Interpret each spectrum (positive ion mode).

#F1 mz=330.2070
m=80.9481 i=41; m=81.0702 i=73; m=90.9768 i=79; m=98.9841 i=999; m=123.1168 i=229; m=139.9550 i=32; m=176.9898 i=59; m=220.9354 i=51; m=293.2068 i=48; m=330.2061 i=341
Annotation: Tentative composition C20H28NO3+. A better scan would help confirm this. Some main peaks are unassigned, so the spectrum may be mixed. It comes off at 5.2 min.

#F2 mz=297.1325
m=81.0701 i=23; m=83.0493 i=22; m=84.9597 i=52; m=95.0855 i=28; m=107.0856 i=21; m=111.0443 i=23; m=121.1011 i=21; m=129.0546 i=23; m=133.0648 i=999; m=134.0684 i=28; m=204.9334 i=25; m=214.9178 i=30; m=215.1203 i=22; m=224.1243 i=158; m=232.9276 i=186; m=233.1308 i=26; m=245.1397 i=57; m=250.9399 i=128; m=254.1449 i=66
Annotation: Tentative composition C15H21O6+. This spectrum alone may not be enough to confirm it. Confidence 0.58. It comes off at 5.2 min.
Fragment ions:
  133.0648: C9H9O+

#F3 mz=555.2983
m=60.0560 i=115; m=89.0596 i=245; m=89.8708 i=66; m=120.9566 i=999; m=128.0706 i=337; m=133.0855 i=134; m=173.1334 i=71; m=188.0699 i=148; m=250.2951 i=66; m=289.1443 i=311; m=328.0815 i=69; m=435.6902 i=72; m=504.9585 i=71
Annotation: Low-mass fragments fit 128.0706 C6H10NO2+, 89.0596 C4H9O2+. Possible markers: 89.0596 (polyethylene glycol unit). It comes off at 5.6 min.

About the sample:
Source: Homo sapiens
MS platform: Q Exactive
Preparation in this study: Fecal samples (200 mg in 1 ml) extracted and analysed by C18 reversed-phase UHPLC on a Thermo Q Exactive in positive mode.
Sample: treatment: stored in buffer; material: stool; method: C18 RP UHPLC positive, Q Exactive
Study: Neurogerm Core buffer-stored samples.
Accession: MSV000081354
